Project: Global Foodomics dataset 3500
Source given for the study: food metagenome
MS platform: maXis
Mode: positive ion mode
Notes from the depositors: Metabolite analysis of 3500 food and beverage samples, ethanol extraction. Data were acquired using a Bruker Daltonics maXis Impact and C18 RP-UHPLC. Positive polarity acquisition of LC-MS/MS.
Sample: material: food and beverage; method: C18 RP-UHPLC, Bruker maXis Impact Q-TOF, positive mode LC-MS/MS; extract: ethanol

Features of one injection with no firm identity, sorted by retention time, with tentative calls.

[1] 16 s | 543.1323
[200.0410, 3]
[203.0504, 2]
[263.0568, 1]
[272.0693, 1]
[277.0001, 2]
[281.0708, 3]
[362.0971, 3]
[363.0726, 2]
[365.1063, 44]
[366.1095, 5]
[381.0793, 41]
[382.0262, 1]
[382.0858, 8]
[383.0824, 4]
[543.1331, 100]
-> Precursor loses C6H10O5 to 381.0793. Assigned ions: 381.0793 C15H18NaO10+, 365.1063 C12H22NaO11+. Ion C21H28NaO15+, likely [M+Na]+ of C21H28O15; structure open. Estimated probability 0.90.

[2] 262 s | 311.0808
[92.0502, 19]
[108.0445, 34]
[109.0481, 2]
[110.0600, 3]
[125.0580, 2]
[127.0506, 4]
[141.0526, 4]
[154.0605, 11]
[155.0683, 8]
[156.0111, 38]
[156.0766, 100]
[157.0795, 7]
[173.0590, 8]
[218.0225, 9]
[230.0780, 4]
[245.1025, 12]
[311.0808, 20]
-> [M+H]+ of C12H14N4O4S, probably Sulfadimethoxine, COc1cc(NS(=O)(=O)c2ccc(N)cc2)nc(OC)n1. Class: Benzene and substituted derivatives. Estimated probability 0.79.
Candidates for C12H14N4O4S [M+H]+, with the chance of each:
Sulfadimethoxine, COc1cc(NS(=O)(=O)c2ccc(N)cc2)nc(OC)n1, p=0.79
sulphamoprine, COc1cc(OC)nc(NS(=O)(=O)c2ccc(N)cc2)n1, p=0.09
Sulfadoxine, COc1ncnc(NS(=O)(=O)c2ccc(N)cc2)c1OC, p=0.05
something else, p=0.07

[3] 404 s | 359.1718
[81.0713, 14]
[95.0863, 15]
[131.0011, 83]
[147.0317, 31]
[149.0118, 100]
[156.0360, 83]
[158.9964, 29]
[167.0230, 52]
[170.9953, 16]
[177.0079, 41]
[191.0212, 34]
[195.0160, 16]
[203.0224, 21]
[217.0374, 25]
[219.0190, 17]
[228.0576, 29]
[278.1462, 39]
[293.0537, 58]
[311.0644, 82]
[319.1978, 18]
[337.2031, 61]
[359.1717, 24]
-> Unknown.

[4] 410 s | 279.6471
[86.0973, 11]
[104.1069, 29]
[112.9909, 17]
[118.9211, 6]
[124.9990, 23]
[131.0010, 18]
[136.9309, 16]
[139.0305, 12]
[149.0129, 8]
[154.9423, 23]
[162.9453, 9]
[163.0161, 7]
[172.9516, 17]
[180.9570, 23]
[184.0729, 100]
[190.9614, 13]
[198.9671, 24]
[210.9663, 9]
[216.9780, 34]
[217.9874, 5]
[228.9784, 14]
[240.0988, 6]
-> Likely inorganic or metal-containing ion. This scan alone may not settle the call. Estimated probability 0.75.

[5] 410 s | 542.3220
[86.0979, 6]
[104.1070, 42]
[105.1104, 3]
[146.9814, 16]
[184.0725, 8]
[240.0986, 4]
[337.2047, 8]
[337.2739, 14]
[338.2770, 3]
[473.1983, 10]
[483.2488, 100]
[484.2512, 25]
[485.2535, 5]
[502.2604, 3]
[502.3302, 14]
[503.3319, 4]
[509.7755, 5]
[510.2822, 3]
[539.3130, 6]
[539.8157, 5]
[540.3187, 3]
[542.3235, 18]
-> Precursor loses C3H9N to 483.2488. Ion C26H50NNaO7P+, likely [M+Na]+ of C26H50NO7P; structure open. Class: Glycerophospholipids. Estimated probability 0.97.

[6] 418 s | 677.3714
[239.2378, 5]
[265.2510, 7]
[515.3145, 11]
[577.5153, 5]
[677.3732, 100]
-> Ion formula probably C31H58NaO14+.

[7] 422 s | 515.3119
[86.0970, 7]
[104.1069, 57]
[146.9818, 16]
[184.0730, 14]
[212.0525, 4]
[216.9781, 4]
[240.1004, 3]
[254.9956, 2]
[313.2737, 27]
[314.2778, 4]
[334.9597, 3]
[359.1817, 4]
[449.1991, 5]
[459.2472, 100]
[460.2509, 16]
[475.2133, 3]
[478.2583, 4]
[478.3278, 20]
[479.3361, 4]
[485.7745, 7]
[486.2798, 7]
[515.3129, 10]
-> Small ions: 104.1069 C5H14NO+, 86.0970 C5H12N+.

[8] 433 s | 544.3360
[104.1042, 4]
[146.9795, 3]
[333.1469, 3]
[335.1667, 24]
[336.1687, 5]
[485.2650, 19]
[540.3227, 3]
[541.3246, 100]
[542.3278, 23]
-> Composition C26H52NNaO7P+; not identified further. Some main peaks are unassigned, so the spectrum may be mixed.

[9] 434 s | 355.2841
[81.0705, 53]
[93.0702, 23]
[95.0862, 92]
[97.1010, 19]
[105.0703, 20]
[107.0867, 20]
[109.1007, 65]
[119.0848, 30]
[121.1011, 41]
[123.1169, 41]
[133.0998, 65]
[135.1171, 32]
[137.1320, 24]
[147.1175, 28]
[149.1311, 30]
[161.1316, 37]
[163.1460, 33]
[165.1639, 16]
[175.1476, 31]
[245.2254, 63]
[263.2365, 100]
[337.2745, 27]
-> Precursor loses H2O to 337.2745. Fragment formulas: 263.2365 C18H31O+, 109.1007 C8H13+, 95.0862 C7H11+, 81.0705 C6H9+. Ion C21H39O4+, likely [M+H]+ of C21H38O4; structure open. Estimated probability 0.95.

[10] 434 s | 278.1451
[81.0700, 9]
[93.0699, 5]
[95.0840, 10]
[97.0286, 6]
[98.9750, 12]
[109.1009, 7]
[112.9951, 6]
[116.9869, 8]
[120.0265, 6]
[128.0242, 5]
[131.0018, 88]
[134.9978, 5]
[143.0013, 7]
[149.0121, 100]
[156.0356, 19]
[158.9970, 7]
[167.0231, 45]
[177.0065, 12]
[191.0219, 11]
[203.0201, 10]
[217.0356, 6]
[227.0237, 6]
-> No confident match or formula.

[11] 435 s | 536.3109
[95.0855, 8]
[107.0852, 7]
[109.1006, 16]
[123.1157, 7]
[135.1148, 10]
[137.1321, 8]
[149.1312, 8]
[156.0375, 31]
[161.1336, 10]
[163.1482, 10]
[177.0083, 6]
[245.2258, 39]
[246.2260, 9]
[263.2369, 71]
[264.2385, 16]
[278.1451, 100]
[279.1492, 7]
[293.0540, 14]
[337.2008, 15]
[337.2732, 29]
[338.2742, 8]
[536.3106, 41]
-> Small ions: 163.1482 C12H19+, 137.1321 C10H17+, 107.0852 C8H11+, 95.0855 C7H11+.

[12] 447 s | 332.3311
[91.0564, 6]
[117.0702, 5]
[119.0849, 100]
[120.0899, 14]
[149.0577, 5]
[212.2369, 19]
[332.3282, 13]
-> Likely dodecyl-[(4-ethylphenyl)methyl]-dimethylazanium, CCCCCCCCCCCC[N+](C)(C)Cc1ccc(CC)cc1 or a close isomer (C23H42N, [M]+). Class: Benzene and substituted derivatives. Estimated probability 0.72.
Candidates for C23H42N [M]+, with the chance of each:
dodecyl-[(4-ethylphenyl)methyl]-dimethylazanium, CCCCCCCCCCCC[N+](C)(C)Cc1ccc(CC)cc1, p=0.72
something else, p=0.28

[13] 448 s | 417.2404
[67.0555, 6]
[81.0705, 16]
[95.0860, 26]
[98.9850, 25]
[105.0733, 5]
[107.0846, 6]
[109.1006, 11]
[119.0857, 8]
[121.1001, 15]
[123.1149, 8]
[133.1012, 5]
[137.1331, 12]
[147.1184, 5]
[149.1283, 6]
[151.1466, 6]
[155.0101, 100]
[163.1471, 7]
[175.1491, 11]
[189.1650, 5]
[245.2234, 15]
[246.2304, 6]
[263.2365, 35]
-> Main product ions: 263.2365 C18H31O+, 155.0101 C3H8O5P+. Ion formula probably C21H38O6P+. Estimated probability 0.64.
Candidates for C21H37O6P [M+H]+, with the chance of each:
CPA(18:2(9Z,12Z)/0:0), CCCCCC=CCC=CCCCCCCCC(=O)OCC1COP(=O)(O)O1, p=0.43
something else, p=0.57

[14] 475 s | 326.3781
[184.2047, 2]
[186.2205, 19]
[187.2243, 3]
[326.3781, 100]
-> Composition C22H48N+; not identified further. This scan alone may not settle the call.

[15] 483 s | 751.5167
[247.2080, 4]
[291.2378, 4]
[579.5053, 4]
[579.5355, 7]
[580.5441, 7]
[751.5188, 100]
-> Ion formula probably C41H75NaO8P+. The selected precursor is its M+2 isotope peak. Estimated probability 0.52.

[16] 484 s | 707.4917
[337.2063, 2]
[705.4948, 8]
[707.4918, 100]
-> Composition C35H72NaO12+; not identified further. Another ion of the same compound would help confirm this.

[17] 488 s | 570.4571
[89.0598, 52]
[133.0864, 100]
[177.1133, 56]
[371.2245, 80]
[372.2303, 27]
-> Ion C29H64NO9+, likely [M+NH4]+ of C29H60O9; structure open. Estimated probability 0.71.

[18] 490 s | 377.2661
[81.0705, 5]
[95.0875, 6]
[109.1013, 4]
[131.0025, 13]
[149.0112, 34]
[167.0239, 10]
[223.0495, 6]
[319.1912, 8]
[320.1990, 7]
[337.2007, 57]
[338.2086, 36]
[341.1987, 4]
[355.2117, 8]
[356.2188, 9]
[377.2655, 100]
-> Composition C21H38NaO4+; not identified further. Another ion of the same compound would help confirm this. Some main peaks are unassigned, so the spectrum may be mixed.

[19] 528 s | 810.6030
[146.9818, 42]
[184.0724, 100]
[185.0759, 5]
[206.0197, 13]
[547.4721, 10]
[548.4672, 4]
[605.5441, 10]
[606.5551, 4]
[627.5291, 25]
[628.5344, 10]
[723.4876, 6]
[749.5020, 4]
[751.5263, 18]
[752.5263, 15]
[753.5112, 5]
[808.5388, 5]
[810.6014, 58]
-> Ion formula probably C46H85NO8P+. Class: Glycerophospholipids. This scan alone may not settle the call. Estimated probability 0.84.

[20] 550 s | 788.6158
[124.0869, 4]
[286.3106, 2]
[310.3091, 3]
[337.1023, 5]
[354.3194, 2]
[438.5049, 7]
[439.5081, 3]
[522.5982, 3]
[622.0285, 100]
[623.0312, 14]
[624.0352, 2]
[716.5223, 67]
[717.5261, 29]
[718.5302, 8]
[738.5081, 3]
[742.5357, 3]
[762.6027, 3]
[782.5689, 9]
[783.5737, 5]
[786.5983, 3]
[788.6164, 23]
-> Main product ions: 716.5223 C39H75NO8P+, 438.5049 C30H64N+. Ion formula probably C44H87NO8P+.

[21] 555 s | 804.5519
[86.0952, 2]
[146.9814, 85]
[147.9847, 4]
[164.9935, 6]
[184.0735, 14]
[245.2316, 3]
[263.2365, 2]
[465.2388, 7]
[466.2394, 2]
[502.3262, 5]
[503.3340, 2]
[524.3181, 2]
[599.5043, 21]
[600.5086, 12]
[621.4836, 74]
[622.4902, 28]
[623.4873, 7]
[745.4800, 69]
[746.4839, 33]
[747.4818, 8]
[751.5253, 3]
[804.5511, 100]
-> Precursor loses C3H9N to 745.4800. Peaks explained: 745.4800 C41H71NaO8P+, 146.9814 C2H5NaO4P+. Tentatively the lipid PC 36:4 (C44H80NO8P, [M+Na]+). Estimated probability 0.60.

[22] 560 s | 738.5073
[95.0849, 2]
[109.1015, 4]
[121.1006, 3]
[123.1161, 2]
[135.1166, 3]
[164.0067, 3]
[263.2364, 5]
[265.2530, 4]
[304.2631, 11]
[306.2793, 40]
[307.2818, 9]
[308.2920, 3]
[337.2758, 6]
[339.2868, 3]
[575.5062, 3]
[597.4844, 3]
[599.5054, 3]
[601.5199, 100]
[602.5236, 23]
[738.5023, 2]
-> Ion C39H74NNaO8P+, likely [M+Na]+ of C39H74NO8P; structure open. Class: Glycerophospholipids. Estimated probability 0.82.
